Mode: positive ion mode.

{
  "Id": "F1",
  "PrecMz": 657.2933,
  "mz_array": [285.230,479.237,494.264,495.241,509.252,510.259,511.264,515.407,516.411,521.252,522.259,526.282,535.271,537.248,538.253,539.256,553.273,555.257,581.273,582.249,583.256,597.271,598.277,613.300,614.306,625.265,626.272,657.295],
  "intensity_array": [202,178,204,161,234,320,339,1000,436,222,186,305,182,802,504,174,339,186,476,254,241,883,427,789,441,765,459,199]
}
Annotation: Ion formula probably C36H41N4O8+. This ion alone may not settle the call. RT 246 s.
Peak assignments: 657.295 C36H41N4O8+ (precursor); 626.272 C35H38N4O7+•; 625.265 C35H37N4O7+; 597.271 C34H37N4O6+; 583.256 C33H35N4O6+; 582.249 C35H36NO7+; 555.257 C29H37N3O8+•; 538.253 C29H36N3O7+; 537.248 C31H37O8+; 535.271 C33H35N4O3+; 526.282 C33H38N2O4+•; 522.259 C29H36N3O6+; 521.252 C31H37O7+; 510.259 C28H36N3O6+; 494.264 C28H36N3O5+; 479.237 C34H29N3+•

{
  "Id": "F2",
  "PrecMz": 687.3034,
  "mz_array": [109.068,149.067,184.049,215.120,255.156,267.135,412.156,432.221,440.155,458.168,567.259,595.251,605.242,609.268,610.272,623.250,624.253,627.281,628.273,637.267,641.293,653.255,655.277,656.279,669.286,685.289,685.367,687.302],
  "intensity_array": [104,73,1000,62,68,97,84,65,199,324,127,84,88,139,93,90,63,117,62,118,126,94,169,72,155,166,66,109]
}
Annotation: Ion formula probably C37H43N4O9+. RT 212 s.

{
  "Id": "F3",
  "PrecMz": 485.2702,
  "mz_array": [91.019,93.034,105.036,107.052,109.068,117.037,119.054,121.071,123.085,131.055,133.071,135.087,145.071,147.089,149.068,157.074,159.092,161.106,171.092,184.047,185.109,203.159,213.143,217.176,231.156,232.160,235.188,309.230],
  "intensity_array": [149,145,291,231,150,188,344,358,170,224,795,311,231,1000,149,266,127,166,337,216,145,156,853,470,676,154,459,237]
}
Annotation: By mass alone: 171.092 C11H11N2+, 159.092 C10H11N2+, 93.034 C6H5O+. RT 188 s.

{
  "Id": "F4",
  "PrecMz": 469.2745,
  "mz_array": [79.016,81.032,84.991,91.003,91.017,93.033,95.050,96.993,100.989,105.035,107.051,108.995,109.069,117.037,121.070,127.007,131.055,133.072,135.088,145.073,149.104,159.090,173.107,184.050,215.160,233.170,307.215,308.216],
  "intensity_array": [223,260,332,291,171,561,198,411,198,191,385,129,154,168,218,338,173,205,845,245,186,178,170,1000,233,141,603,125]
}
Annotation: By mass alone: 95.050 C6H7O+, 93.033 C6H5O+. RT 191 s.

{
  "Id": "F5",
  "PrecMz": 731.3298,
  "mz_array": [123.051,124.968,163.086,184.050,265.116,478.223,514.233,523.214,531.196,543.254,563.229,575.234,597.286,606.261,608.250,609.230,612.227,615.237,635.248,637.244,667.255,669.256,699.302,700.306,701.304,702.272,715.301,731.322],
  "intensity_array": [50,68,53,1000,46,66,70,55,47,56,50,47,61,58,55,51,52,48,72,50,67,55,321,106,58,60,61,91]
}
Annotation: Losses from the precursor: CH4O to 699.302. By mass alone: 163.086 C9H11N2O+. RT 229 s.

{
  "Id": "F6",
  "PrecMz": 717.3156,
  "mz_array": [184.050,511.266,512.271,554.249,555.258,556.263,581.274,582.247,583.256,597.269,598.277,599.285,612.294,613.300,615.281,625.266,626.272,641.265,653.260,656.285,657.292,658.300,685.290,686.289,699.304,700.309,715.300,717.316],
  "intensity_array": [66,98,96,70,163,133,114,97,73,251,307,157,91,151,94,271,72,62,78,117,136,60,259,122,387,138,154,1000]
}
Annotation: Candidate ion formulas, none certain: C41H46N2NaO8+ (score 0.18, explains 91%). Losses from the precursor: H2O to 699.304, C2H4O2 to 657.292. RT 230 s.

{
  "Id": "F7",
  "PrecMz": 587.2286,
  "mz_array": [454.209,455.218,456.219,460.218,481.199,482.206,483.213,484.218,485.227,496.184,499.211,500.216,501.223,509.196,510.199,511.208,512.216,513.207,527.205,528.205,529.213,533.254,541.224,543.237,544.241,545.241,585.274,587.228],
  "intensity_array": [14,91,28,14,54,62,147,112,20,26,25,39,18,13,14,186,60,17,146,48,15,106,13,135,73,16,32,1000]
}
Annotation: Candidate ion formulas, none certain: C26H39N2O11S+ (score 0.30, explains 80%). Losses from the precursor: CO2 to 543.237, C2H4O2 to 527.205. RT 241 s.

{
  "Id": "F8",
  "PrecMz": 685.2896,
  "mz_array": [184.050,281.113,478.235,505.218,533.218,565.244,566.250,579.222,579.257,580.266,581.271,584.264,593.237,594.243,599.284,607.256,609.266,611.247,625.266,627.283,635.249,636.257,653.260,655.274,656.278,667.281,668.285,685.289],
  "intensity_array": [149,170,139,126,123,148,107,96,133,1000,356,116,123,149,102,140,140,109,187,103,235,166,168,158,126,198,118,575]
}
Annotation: Likely formula C37H40N4O9 ([M+H]+, ion C37H41N4O9+). RT 221 s.
Peak assignments: 685.289 C37H41N4O9+ (precursor); 668.285 C37H40N4O8+•; 655.274 C36H39N4O8+; 653.260 C36H37N4O8+; 636.257 C36H36N4O7+•; 635.249 C36H35N4O7+; 625.266 C35H37N4O7+; 607.256 C35H35N4O6+; 594.243 C31H36N3O9+; 593.237 C31H35N3O9+•; 584.264 C35H38NO7+; 580.266 C31H38N3O8+; 566.250 C30H36N3O8+; 505.218 C25H33N2O9+; 281.113 C13H17N2O5+; 184.050 C10H6N3O+

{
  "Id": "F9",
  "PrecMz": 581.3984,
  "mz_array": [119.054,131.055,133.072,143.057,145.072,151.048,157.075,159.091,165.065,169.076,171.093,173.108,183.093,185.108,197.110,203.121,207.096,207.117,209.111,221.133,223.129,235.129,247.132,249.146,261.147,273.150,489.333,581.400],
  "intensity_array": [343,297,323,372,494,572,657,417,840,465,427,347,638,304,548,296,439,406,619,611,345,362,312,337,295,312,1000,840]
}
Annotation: By mass alone: 173.108 C11H13N2+, 169.076 C11H9N2+. RT 248 s.

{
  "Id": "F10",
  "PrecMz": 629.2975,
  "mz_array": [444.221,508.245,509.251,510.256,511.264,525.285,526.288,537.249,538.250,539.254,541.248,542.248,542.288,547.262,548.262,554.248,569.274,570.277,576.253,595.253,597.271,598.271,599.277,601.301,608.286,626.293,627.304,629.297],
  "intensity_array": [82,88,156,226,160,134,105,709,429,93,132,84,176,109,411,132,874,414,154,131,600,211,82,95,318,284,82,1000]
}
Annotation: Losses from the precursor: CO to 601.301, CH4O to 597.271, C2H4O2 to 569.274. RT 248 s.

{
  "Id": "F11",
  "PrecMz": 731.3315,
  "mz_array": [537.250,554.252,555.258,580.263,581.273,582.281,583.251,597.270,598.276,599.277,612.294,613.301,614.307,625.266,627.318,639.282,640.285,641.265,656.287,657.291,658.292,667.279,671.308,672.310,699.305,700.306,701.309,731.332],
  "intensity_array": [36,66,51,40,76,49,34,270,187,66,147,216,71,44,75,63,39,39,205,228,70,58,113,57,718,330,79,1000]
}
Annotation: Losses from the precursor: CH4O to 699.305, C2H4O2 to 671.308. RT 241 s.

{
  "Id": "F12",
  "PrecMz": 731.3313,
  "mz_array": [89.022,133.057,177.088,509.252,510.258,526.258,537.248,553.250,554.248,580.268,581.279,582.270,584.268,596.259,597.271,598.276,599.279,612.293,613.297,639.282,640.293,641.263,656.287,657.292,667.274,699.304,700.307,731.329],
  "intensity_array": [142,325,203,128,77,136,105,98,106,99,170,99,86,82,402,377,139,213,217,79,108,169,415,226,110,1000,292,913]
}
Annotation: Ion formula probably C40H43N8O6+. RT 243 s.
Peak assignments: 731.329 C40H43N8O6+ (precursor); 699.304 C39H39N8O5+; 657.292 C37H37N8O4+; 656.287 C39H38N5O5+; 641.263 C36H33N8O4+; 640.293 C39H38N5O4+; 639.282 C37H35N8O3+; 612.293 C33H38N7O5+; 598.276 C32H36N7O5+; 582.270 C33H36N5O5+; 526.258 C33H36NO5+
Candidates for C40H42N8O6 [M+H]+, with the chance of each: COC(=O)NCC(=O)N1CCCC1c1ncc(-c2ccc(-c3ccc(-c4cnc(C5CCCN5C(=O)C(NC(=O)OC)c5ccccc5)[nH]4)cc3)cc2)[nH]1: 0.15; COC(=O)NCC(=O)N1CCCC1c1ncc(-c2ccc(-c3ccc4cc(-c5cnc(C6CC7(CC7)CN6C(=O)CNC(=O)OC)[nH]5)ccc4c3)cc2)[nH]1: 0.06; COC(=O)NCC(=O)N1CCCC1c1ncc(-c2ccc3cc(-c4ccc(-c5cnc(C6CC7(CC7)CN6C(=O)CNC(=O)OC)[nH]5)cc4)ccc3c2)[nH]1: 0.05; COC(=O)NCC(=O)N1CCCC1c1ncc(-c2ccc(-c3ccc(-c4ccc(-c5cnc(C6CCCN6C(=O)CNC(=O)OC)[nH]5)cc4)cc3)cc2)[nH]1: 0.05; COC(=O)NCC(=O)N1CCCC1c1ncc(-c2ccc3cc(-c4ccc(-c5cnc(C6C7CCC(C7)N6C(=O)CNC(=O)OC)[nH]5)cc4)ccc3c2)[nH]1: 0.04; other: 0.65

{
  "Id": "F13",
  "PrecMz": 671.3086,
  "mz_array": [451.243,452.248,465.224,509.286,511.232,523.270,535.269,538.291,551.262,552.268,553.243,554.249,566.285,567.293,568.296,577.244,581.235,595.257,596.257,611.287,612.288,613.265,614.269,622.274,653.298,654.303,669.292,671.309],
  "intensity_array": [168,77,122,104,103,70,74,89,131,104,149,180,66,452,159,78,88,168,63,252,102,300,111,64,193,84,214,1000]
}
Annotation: Ion formula probably C37H43N4O8+. This scan alone may not settle the call. RT 239 s.
Peak assignments: 671.309 C37H43N4O8+ (precursor); 653.298 C37H41N4O7+; 613.265 C34H37N4O7+; 611.287 C35H39N4O6+; 577.244 C34H33N4O5+; 566.285 C31H40N3O7+; 554.249 C29H36N3O8+; 553.243 C32H33N4O5+; 511.232 C29H35O8+; 465.224 C23H33N2O8+

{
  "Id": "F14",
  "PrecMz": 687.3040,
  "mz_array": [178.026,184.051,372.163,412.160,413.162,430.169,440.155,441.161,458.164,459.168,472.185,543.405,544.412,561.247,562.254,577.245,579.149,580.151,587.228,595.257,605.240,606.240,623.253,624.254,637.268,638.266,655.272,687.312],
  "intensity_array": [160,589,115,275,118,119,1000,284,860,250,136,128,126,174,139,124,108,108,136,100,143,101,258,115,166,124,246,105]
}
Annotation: Ion formula probably C37H43N4O9+. This scan alone may not settle the call. RT 209 s.
Peak assignments: 605.240 C35H33N4O6+; 562.254 C31H36N3O7+; 561.247 C33H37O8+; 472.185 C24H28N2O8+•; 440.155 C18H24N4O9+•; 412.160 C19H26NO9+; 184.051 C10H6N3O+

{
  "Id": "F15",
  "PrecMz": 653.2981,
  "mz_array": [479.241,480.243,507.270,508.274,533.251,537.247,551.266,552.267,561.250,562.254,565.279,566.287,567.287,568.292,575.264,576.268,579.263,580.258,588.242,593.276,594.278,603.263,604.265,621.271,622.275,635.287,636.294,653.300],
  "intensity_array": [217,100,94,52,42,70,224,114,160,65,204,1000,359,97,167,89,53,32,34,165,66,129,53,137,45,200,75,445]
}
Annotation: Likely formula C37H40N4O7 ([M+H]+, ion C37H41N4O7+). RT 253 s.
Peak assignments: 653.300 C37H41N4O7+ (precursor); 635.287 C37H39N4O6+; 621.271 C36H37N4O6+; 593.276 C35H37N4O5+; 575.264 C35H35N4O4+; 567.287 C35H39N2O5+; 561.250 C34H33N4O4+; 551.266 C33H35N4O4+; 508.274 C36H34N3+; 479.241 C27H33N3O5+•
Candidates for C37H40N4O7 [M+H]+, with the chance of each: C=Cc1c(C)c2cc3nc(c4c5nc(cc6[nH]c(cc1[nH]2)c(C)c6CC)C(C)=C5C(=O)OC4(OC)C(=O)OC)C(CCC(=O)OC)C3C: 0.15; C=Cc1c(C)c2cc3nc(c(C(=O)C(=O)OC)c4nc(cc5[nH]c(cc1[nH]2)c(C)c5CC)C(C)=C4C(=O)OC)C(CCC(=O)OC)C3C (in silico): 0.05; other: 0.80

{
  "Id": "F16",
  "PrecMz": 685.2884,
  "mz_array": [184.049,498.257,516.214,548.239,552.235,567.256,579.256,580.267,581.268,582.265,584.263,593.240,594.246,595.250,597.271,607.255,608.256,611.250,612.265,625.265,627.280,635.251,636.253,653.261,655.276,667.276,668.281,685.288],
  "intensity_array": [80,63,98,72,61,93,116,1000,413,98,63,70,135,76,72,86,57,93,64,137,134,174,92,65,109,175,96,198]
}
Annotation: Likely formula C37H40N4O9 ([M+H]+, ion C37H41N4O9+). RT 222 s.

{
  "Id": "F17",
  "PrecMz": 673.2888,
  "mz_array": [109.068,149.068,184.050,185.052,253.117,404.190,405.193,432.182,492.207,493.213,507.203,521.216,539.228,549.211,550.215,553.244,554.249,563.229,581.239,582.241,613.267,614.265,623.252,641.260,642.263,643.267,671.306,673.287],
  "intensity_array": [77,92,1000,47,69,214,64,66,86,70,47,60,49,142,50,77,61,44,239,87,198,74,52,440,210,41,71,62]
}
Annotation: Likely formula C36H40N4O9 ([M+H]+, ion C36H41N4O9+). RT 215 s.
Peak assignments: 673.287 C36H41N4O9+ (precursor); 641.260 C35H37N4O8+; 623.252 C35H35N4O7+; 613.267 C34H37N4O7+; 581.239 C33H33N4O6+; 554.249 C29H36N3O8+; 549.211 C31H33O9+; 521.216 C30H33O8+; 507.203 C30H27N4O4+; 493.213 C31H29N2O4+; 492.207 C34H26N3O+; 432.182 C26H26NO5+; 404.190 C16H28N4O8+•; 184.050 C10H6N3O+

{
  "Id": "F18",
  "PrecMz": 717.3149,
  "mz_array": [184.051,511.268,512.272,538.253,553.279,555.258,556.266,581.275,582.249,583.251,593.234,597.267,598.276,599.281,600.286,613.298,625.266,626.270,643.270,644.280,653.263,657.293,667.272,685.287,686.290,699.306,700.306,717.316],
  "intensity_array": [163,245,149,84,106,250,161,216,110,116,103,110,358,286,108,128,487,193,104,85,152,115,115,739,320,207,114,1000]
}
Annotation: Losses from the precursor: CH4O to 685.287, C2H4O2 to 657.293. RT 228 s.

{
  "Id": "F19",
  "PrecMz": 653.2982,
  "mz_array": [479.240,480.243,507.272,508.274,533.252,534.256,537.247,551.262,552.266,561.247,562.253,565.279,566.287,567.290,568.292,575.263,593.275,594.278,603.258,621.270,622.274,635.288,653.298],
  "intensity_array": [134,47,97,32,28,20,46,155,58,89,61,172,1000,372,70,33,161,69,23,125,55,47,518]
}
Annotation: Likely formula C37H40N4O7 ([M+H]+, ion C37H41N4O7+). RT 251 s.

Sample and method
Source: Pseudo-nitzschia multistriata
MS platform: impact HD
Preparation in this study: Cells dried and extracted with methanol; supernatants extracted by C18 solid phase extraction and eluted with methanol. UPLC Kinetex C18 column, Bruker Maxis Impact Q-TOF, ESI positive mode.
Material: cells (endometabolome)
Dataset: Pseudo-nitzschia multistriata
Accession: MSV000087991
